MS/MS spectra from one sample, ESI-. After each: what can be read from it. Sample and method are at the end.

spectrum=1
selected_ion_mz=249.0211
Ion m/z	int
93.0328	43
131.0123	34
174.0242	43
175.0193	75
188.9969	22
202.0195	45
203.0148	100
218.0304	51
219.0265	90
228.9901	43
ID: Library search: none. No confident formula. Neutral losses: CH2O2 to 203.0148, C2H2O3 to 175.0193. RT = 10.3 min Energy setting: 30.

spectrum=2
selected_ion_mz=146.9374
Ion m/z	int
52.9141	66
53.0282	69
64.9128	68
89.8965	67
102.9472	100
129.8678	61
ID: Likely inorganic or metal-containing ion. (p = 0.65). RT = 10.3 min Energy setting: 30.

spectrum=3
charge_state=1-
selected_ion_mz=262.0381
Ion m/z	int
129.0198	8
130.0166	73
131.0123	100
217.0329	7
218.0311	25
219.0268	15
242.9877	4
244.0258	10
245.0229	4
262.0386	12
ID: Likely metal adduct ion. (p = 0.60). RT = 10.9 min Energy setting: 30.

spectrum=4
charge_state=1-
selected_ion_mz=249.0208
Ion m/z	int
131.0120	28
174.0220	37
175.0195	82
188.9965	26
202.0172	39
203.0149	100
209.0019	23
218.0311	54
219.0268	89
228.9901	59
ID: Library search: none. No confident formula. Neutral losses: CH2O2 to 203.0149, C2H2O3 to 175.0195. RT = 11.0 min Energy setting: 30.

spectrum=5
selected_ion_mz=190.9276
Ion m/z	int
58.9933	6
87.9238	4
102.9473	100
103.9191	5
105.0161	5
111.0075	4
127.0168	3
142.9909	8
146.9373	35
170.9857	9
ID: Likely inorganic or metal-containing ion. (p = 0.80). RT = 10.1 min Energy setting: 30.

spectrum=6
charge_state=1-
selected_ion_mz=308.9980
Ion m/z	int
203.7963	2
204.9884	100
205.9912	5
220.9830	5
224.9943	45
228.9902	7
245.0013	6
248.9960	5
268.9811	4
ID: Tentative composition C7H5F7NaO4-. Another ion of the same compound would help confirm this. (p = 0.74). RT = 10.7 min Energy setting: 30.

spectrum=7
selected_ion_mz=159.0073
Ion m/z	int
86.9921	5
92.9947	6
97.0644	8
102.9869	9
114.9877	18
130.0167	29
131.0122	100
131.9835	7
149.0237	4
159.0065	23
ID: C9H3O3-; most likely C9H4O3 as [M-H]-. No structure assigned. (p = 0.84). RT = 10.5 min Energy setting: 30.

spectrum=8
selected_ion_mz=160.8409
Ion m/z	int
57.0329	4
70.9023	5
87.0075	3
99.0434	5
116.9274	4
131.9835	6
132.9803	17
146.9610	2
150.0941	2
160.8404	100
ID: Likely inorganic or metal-containing ion. (p = 0.80). RT = 10.8 min Energy setting: 30.

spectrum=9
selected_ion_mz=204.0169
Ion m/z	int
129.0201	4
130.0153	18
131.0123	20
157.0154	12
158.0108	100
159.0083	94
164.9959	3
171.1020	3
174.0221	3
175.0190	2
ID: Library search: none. No confident formula. Neutral losses: CH2O2 to 158.0108, C2H2O3 to 130.0153. RT = 10.1 min Energy setting: 30.

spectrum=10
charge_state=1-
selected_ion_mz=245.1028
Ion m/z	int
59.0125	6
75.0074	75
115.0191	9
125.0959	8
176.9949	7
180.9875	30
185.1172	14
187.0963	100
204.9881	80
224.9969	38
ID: Peaks explained: 187.0963 C9H15O4-, 125.0959 C8H13O-, 75.0074 C2H3O3-, 59.0125 C2H3O2-. Tentative composition C11H17O6-. (p = 0.84). RT = 10.5 min Energy setting: 30.

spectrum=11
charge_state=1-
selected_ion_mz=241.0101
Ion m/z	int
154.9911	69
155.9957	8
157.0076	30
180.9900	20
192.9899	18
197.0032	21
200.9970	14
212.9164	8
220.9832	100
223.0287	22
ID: Main product ions: 197.0032 C4H3F6O2-, 157.0076 C5H2F5-, 154.9911 C5F5-. Tentative composition C6H4F7O2-. RT = 11.0 min Energy setting: 30.

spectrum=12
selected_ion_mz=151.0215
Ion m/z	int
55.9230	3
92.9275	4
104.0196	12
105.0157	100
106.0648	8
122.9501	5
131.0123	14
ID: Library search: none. No confident formula. Neutral losses: CH2O2 to 105.0157. RT = 10.2 min Energy setting: 30.

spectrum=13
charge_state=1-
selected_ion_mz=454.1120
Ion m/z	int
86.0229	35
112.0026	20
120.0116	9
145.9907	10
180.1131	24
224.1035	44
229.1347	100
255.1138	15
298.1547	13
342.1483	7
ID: Assigned ions: 298.1547 C17H20N3O2-, 180.1131 C9H14N3O-, 112.0026 C4H2NO3-. Tentative composition C19H24N3O6S2-. RT = 10.9 min Energy setting: 30.

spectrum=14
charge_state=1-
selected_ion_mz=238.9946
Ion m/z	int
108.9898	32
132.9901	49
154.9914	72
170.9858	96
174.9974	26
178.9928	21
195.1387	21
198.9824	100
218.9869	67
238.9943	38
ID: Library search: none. No confident formula. Neutral losses: HF to 218.9869. RT = 10.8 min Energy setting: 30.

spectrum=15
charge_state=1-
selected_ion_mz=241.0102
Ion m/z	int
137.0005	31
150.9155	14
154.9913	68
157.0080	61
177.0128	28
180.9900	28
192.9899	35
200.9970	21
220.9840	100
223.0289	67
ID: Ion formula C6H4F7O2-; adduct and structure open. A better scan would help confirm this. RT = 10.4 min Energy setting: 30.

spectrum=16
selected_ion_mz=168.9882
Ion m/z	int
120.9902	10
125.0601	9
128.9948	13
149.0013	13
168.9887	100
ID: Likely inorganic or metal-containing ion. A better scan would help confirm this. (p = 0.78). RT = 11.0 min Energy setting: 30.

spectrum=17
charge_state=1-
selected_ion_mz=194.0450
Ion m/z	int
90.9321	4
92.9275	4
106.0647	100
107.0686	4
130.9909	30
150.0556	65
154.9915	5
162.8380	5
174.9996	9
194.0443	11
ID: Peaks explained: 150.0556 C8H8NO2-, 106.0647 C7H8N-. C9H8NO4-; most likely C9H9NO4 as [M-H]-. No structure assigned. (p = 0.89). RT = 10.2 min Energy setting: 30.

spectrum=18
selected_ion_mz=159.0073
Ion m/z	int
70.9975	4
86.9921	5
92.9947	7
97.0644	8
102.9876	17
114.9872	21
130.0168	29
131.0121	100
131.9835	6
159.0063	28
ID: C9H3O3-; most likely C9H4O3 as [M-H]-. No structure assigned. (p = 0.84). RT = 10.1 min Energy setting: 30.

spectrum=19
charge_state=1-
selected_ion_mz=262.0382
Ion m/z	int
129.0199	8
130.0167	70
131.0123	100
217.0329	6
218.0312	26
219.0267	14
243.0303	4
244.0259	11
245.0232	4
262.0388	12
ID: Likely metal adduct ion. (p = 0.60). RT = 10.4 min Energy setting: 30.

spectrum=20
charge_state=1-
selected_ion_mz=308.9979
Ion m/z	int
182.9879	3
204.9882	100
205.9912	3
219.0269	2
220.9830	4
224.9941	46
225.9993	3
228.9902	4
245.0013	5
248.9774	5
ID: C7H5F7NaO4-; most likely C6H5F7O2 as [M-H+HCOONa]-. No structure assigned. Another ion of the same compound would help confirm this. (p = 0.82). RT = 10.4 min Energy setting: 30.

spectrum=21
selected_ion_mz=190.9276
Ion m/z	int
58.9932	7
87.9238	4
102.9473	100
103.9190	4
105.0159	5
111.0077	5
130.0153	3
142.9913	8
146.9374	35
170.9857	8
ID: Likely inorganic or metal-containing ion. (p = 0.80). RT = 10.5 min Energy setting: 30.

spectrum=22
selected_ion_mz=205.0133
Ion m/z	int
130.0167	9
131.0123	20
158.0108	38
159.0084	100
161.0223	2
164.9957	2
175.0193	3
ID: Tentative composition C10H5O5-. Another ion of the same compound would help confirm this. (p = 0.54). RT = 10.9 min Energy setting: 30.

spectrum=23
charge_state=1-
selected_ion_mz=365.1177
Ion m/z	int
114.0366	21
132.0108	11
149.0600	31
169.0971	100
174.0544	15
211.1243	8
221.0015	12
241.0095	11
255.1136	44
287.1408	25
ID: Peaks explained: 169.0971 C8H13N2O2-, 149.0600 C9H9O2-. [M-H]- of C17H22N2O5S; best candidate, uncertain: COC(=O)C(NC(=O)Cc1ccccc1)C1NC(C(=O)O)C(C)(C)S1. Likely class: Carboxylic acids and derivatives. (p = 0.54). RT = 11.0 min Energy setting: 30.
Chance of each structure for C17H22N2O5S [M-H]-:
  COC(=O)C(NC(=O)Cc1ccccc1)C1NC(C(=O)O)C(C)(C)S1, p=0.54
  COC(=O)C(=CNC(C(=O)O)C(C)(C)S)NC(=O)Cc1ccccc1, p=0.06
  not listed, p=0.40

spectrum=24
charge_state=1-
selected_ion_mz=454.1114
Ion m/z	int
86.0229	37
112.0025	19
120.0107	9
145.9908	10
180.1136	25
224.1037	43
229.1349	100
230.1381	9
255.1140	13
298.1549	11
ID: Fragment formulas: 180.1136 C9H14N3O-, 145.9908 C4H4NO3S-, 120.0107 C3H6NO2S-, 112.0025 C4H2NO3-. Tentative composition C19H24N3O6S2-. RT = 10.1 min Energy setting: 30.

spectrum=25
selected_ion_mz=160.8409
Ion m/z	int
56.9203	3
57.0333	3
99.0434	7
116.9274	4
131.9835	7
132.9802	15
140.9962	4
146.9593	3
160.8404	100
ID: Likely inorganic or metal-containing ion. A better scan would help confirm this. (p = 0.78). RT = 10.5 min Energy setting: 30.

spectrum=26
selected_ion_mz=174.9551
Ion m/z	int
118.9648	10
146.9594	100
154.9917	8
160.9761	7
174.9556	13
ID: Reads as calcium adduct ion (CaC3H3O6-). A better scan would help confirm this. (p = 0.81). RT = 10.4 min Energy setting: 30.

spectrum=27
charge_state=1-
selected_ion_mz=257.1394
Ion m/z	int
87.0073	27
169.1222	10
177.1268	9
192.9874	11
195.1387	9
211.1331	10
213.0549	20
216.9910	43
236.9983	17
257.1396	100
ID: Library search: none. No confident formula. Neutral losses: CH2O2 to 211.1331. RT = 10.3 min Energy setting: 30.

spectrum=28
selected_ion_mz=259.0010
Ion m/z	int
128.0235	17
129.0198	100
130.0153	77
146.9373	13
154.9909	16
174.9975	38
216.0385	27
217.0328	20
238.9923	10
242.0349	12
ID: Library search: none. No confident formula. RT = 10.9 min Energy setting: 30.

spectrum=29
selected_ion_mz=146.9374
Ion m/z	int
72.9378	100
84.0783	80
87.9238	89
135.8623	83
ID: Likely inorganic or metal-containing ion. (p = 0.65). RT = 10.7 min Energy setting: 30.

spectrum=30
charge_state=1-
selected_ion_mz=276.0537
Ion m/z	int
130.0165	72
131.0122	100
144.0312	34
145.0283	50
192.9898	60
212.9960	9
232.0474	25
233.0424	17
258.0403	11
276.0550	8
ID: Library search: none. No confident formula. Neutral losses: H2O to 258.0403. RT = 10.6 min Energy setting: 30.

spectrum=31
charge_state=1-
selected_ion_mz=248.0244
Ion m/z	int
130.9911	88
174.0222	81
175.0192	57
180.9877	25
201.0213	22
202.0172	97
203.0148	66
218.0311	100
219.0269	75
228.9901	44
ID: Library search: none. No confident formula. Neutral losses: CH2O2 to 202.0172, C2H2O3 to 174.0222. RT = 10.9 min Energy setting: 30.

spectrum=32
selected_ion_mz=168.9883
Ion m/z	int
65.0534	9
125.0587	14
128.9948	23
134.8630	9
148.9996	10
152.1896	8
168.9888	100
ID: Likely inorganic or metal-containing ion. A better scan would help confirm this. (p = 0.78). RT = 10.3 min Energy setting: 30.

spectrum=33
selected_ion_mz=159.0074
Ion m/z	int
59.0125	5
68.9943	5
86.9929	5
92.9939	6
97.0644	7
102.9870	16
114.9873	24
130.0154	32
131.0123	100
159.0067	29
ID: C9H3O3-; most likely C9H4O3 as [M-H]-. No structure assigned. (p = 0.83). RT = 10.8 min Energy setting: 30.

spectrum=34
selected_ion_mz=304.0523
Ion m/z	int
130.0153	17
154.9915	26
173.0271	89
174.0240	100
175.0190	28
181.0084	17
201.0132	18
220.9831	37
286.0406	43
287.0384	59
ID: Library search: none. No confident formula. Neutral losses: H2O to 286.0406. RT = 10.2 min Energy setting: 30.

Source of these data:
Organism or sample type: Homo sapiens
Mass spectrometer: Agilent 6545 QTOF
Extract: 80% methanol
Strain: MDA-MB-231
Genotype: control (empty vector)
Material: breast cancer cells
This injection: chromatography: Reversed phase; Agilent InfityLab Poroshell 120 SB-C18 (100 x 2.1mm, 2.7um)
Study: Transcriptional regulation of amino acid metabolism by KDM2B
